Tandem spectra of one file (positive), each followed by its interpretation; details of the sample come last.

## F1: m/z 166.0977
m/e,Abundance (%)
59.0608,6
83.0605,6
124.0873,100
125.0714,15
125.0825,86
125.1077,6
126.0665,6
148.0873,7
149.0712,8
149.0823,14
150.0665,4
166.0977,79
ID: C8H12N3O+; most likely C8H11N3O as [M+H]+. No structure assigned. Confidence 0.87. Elutes at 451 s.
Peak formulas, by exact mass: 59.0608 = C2H7N2+; 83.0605 = C4H7N2+ (loss of C4H5NO); 124.0873 = C6H10N3+ (loss of C2H2O); 125.0714 = C6H9N2O+ (loss of C2H3N); 126.0665 = C5H8N3O+ (loss of C3H4); 148.0873 = C8H10N3+ (loss of H2O); 149.0712 = C8H9N2O+ (loss of NH3); 150.0665 = C7H8N3O+ (loss of CH4); 166.0977 = C8H12N3O+ precursor
Chance of each structure for C8H11N3O [M+H]+: N-(2,5-dimethylpyrimidin-4-yl)acetamide, CC(=O)Nc1nc(C)ncc1C (in silico) 0.09; CC(=O)Nc1cnc(C)nc1C (in silico) 0.04; CC(=O)Nc1nc(C)cnc1C (in silico) 0.04; not listed 0.83

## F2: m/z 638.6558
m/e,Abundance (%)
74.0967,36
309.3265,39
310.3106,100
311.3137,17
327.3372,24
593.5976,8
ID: Fragments with one fitting formula: 74.0967 C4H12N+. Formula candidates: C40H84N3O2+ 0.38. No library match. Elutes at 439 s.

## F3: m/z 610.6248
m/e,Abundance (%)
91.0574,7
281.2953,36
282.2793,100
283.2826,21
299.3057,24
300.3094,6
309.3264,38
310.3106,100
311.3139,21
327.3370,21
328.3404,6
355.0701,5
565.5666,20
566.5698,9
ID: Best ion formula, uncertain: C38H80N3O2+. This ion alone may not settle the call. Confidence 0.89. Elutes at 446 s.
Peak formulas, by exact mass: 281.2953 = C18H37N2+; 282.2793 = C18H36NO+; 299.3057 = C18H39N2O+; 309.3264 = C20H41N2+; 310.3106 = C20H40NO+; 327.3370 = C20H43N2O+; 565.5666 = C36H73N2O2+ (loss of C2H7N)

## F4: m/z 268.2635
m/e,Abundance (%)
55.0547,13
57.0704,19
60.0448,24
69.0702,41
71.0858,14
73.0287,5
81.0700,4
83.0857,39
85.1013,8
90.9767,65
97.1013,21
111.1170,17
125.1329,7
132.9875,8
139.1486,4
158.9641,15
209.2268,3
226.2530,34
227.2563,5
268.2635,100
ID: Best ion formula, uncertain: C17H34NO+. Confidence 0.80. Elutes at 451 s.
Peak formulas, by exact mass: 55.0547 = C4H7+; 57.0704 = C4H9+; 60.0448 = C2H6NO+; 69.0702 = C5H9+; 71.0858 = C5H11+; 81.0700 = C6H9+; 83.0857 = C6H11+; 85.1013 = C6H13+; 97.1013 = C7H13+; 111.1170 = C8H15+; 125.1329 = C9H17+; 139.1486 = C10H19+; 209.2268 = C15H29+ (loss of C2H5NO); 226.2530 = C15H32N+ (loss of C2H2O); 268.2635 = C17H34NO+ precursor
Chance of each structure for C17H33NO [M+H]+: N-[(E)-pentadec-2-enyl]acetamide, CCCCCCCCCCCCC=CCNC(C)=O 0.37; not listed 0.63

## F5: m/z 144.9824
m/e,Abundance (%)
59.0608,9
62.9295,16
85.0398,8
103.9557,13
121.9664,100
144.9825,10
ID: Likely inorganic or metal-containing ion. Confidence 0.80. Elutes at 447 s.

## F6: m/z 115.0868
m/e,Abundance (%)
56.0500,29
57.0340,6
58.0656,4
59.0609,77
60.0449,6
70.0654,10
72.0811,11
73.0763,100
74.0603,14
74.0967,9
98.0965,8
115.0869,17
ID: C5H11N2O+; most likely C5H10N2O as [M+H]+. No structure assigned. Confidence 0.89. Elutes at 438 s.
Peak formulas, by exact mass: 56.0500 = C3H6N+ (loss of C2H5NO); 57.0340 = C3H5O+ (loss of C2H6N2); 58.0656 = C3H8N+ (loss of C2H3NO); 59.0609 = C2H7N2+ (loss of C3H4O); 60.0449 = C2H6NO+ (loss of C3H5N); 70.0654 = C4H8N+ (loss of CH3NO); 72.0811 = C4H10N+ (loss of HNCO); 73.0763 = C3H9N2+ (loss of C2H2O); 74.0603 = C3H8NO+ (loss of C2H3N); 115.0869 = C5H11N2O+ precursor
Chance of each structure for C5H10N2O [M+H]+: N-(1-aminopropylidene)acetamide, CCC(N)=NC(C)=O 0.12; N-ethanimidoyl-N-methylacetamide, CC(=N)N(C)C(C)=O 0.05; not listed 0.83

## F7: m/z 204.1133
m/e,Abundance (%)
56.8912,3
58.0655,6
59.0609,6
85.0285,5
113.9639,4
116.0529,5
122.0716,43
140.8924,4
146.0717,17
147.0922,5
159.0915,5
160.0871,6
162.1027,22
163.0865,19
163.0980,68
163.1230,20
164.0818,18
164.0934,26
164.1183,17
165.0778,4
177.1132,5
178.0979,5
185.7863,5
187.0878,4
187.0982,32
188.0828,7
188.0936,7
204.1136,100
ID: Best ion formula, uncertain: C11H14N3O+. The call may need more than this one scan. Elutes at 451 s.

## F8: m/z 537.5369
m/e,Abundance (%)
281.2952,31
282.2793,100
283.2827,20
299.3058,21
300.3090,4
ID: [M+H]+ of C34H68N2O2; a weak lead is N-[2-(hexadecanoylamino)ethyl]hexadecanamide, CCCCCCCCCCCCCCCC(=O)NCCNC(=O)CCCCCCCCCCCCCCC or something close to it. Class: Fatty Acyls. Confidence 0.68. Elutes at 438 s.
Peak formulas, by exact mass: 281.2952 = C18H37N2+; 282.2793 = C18H36NO+; 299.3058 = C18H39N2O+
Chance of each structure for C34H68N2O2 [M+H]+: N-[2-(hexadecanoylamino)ethyl]hexadecanamide, CCCCCCCCCCCCCCCC(=O)NCCNC(=O)CCCCCCCCCCCCCCC 0.68; not listed 0.32

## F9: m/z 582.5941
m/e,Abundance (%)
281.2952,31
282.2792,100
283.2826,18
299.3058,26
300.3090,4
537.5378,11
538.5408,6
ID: [M+NH4]+ of C36H72N2O2; probably N-[2-(hexadecanoylamino)ethyl]octadecanamide, CCCCCCCCCCCCCCCCCC(=O)NCCNC(=O)CCCCCCCCCCCCCCC or a near isomer. Confidence 0.72. Elutes at 447 s.
Peak formulas, by exact mass: 281.2952 = C18H37N2+; 282.2792 = C18H36NO+; 299.3058 = C18H39N2O+; 537.5378 = C34H69N2O2+ (loss of C2H7N)
Chance of each structure for C36H72N2O2 [M+NH4]+: N-[2-(hexadecanoylamino)ethyl]octadecanamide, CCCCCCCCCCCCCCCCCC(=O)NCCNC(=O)CCCCCCCCCCCCCCC 0.72; not listed 0.28

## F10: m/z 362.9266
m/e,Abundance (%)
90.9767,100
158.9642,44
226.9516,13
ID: Likely salt cluster ion: C5H5O10Na6+. Confidence 0.94. Elutes at 442 s.

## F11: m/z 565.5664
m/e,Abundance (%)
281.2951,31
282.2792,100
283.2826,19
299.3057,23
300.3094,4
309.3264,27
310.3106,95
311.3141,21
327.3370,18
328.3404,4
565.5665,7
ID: [M+H]+ of C36H72N2O2; probably N-[2-(hexadecanoylamino)ethyl]octadecanamide, CCCCCCCCCCCCCCCCCC(=O)NCCNC(=O)CCCCCCCCCCCCCCC or a near isomer. Class: Fatty Acyls. Confidence 0.73. Elutes at 447 s.
Peak formulas, by exact mass: 281.2951 = C18H37N2+; 282.2792 = C18H36NO+; 299.3057 = C18H39N2O+; 309.3264 = C20H41N2+; 310.3106 = C20H40NO+; 327.3370 = C20H43N2O+; 565.5665 = C36H73N2O2+ precursor
Chance of each structure for C36H72N2O2 [M+H]+: N-[2-(hexadecanoylamino)ethyl]octadecanamide, CCCCCCCCCCCCCCCCCC(=O)NCCNC(=O)CCCCCCCCCCCCCCC 0.73; not listed 0.27

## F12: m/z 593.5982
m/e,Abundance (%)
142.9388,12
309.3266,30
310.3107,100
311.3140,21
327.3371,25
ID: [M+H]+ of C38H76N2O2; probably CCCCCCCCCCCCCCCCCC(=O)NCCNC(=O)CCCCCCCCCCCCCCCCC or a near isomer. Class: Fatty Acyls. Confidence 0.75. Elutes at 439 s.
Peak formulas, by exact mass: 309.3266 = C20H41N2+; 310.3107 = C20H40NO+; 327.3371 = C20H43N2O+
Chance of each structure for C38H76N2O2 [M+H]+: CCCCCCCCCCCCCCCCCC(=O)NCCNC(=O)CCCCCCCCCCCCCCCCC 0.75; not listed 0.25

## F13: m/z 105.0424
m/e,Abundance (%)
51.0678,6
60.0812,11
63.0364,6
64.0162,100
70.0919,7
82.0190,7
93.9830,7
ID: Best ion formula, uncertain: C4H6N2Na+. A better scan would help confirm this. Confidence 0.87. Elutes at 445 s.
Peak formulas, by exact mass: 64.0162 = C2H3NNa+ (loss of C2H3N)

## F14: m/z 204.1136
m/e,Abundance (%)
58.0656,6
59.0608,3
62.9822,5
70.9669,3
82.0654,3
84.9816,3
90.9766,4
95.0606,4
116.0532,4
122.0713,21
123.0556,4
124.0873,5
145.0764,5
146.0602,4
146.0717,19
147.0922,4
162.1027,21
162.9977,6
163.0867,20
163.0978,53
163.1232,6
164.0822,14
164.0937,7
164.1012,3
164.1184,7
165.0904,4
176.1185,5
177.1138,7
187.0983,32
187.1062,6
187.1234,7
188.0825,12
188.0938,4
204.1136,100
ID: Best ion formula, uncertain: C11H14N3O+. The call may need more than this one scan. Elutes at 439 s.

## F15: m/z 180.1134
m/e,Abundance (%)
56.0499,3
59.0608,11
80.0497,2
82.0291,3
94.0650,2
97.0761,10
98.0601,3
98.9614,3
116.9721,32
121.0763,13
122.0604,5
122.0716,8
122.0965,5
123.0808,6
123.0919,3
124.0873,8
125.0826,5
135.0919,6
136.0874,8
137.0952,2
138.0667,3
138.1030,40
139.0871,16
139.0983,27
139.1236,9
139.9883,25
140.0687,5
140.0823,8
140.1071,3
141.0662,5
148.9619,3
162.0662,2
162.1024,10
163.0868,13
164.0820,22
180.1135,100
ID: Composition C9H14N3O+; not identified further. A better scan would help confirm this. Confidence 0.97. Elutes at 447 s.
Peak formulas, by exact mass: 56.0499 = C3H6N+; 59.0608 = C2H7N2+; 80.0497 = C5H6N+; 82.0291 = C4H4NO+ (loss of C5H10N2); 94.0650 = C6H8N+ (loss of C3H6N2O); 97.0761 = C5H9N2+ (loss of C4H5NO); 98.0601 = C5H8NO+ (loss of C4H6N2); 121.0763 = C7H9N2+ (loss of C2H5NO); 122.0604 = C7H8NO+ (loss of C2H6N2); 122.0716 = C6H8N3+ (loss of C3H6O); 122.0965 = C8H12N+ (loss of CH2N2O); 123.0808 = C8H11O+ (loss of CH3N3); 123.0919 = C7H11N2+ (loss of C2H3NO); 124.0873 = C6H10N3+ (loss of C3H4O); 135.0919 = C8H11N2+ (loss of CH3NO); 136.0874 = C7H10N3+ (loss of C2H4O); 138.0667 = C6H8N3O+ (loss of C3H6); 138.1030 = C7H12N3+ (loss of C2H2O); 139.0871 = C7H11N2O+ (loss of C2H3N); 140.0823 = C6H10N3O+ (loss of C3H4); 140.1071 = C8H14NO+ (loss of CN2); 162.1024 = C9H12N3+ (loss of H2O); 163.0868 = C9H11N2O+ (loss of NH3); 164.0820 = C8H10N3O+ (loss of CH4); 180.1135 = C9H14N3O+ precursor

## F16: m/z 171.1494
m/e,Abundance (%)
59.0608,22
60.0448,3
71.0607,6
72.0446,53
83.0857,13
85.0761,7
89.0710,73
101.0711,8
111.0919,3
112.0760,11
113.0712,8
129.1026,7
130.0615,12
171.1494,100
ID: C9H19N2O+; most likely C9H18N2O as [M+H]+. No structure assigned. Confidence 0.84. Elutes at 444 s.
Peak formulas, by exact mass: 59.0608 = C2H7N2+; 60.0448 = C2H6NO+; 71.0607 = C3H7N2+; 72.0446 = C3H6NO+ (loss of C6H13N); 83.0857 = C6H11+ (loss of C3H8N2O); 85.0761 = C4H9N2+ (loss of C5H10O); 89.0710 = C3H9N2O+ (loss of C6H10); 101.0711 = C4H9N2O+ (loss of C5H10); 111.0919 = C6H11N2+ (loss of C3H8O); 112.0760 = C6H10NO+ (loss of C3H9N); 113.0712 = C5H9N2O+ (loss of C4H10); 129.1026 = C6H13N2O+ (loss of C3H6); 171.1494 = C9H19N2O+ precursor
Chance of each structure for C9H18N2O [M+H]+: 3-Cyclohexyl-1,1-dimethylurea, CN(C)C(=O)NC1CCCCC1 0.16; not listed 0.84

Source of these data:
Source: Mus musculus
MS platform: Q Exactive
Sample metadata: time: 10 weeks; material: blood plasma
Project: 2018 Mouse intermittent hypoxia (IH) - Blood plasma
Keywords: intermittent hypoxia, Blood plasma
